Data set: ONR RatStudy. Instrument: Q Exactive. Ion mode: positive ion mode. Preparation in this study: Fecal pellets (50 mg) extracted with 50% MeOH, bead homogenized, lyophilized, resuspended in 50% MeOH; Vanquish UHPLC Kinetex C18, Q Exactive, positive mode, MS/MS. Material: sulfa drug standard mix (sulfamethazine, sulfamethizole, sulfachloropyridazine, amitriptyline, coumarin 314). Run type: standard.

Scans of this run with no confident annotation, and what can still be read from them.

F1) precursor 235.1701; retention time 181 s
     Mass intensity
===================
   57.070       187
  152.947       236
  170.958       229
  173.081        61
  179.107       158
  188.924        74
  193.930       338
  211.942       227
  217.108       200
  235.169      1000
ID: Ion formula C15H23O2+; adduct and structure open. A better scan would help confirm this.

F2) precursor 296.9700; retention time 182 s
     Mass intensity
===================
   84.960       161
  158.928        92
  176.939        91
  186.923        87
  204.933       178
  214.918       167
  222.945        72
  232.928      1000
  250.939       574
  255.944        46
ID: Reads as inorganic or metal-containing ion.

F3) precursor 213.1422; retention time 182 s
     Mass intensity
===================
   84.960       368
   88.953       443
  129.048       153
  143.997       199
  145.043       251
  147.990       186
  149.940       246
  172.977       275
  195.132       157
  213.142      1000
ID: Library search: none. No confident formula. Losses from the precursor: H2O to 195.132.
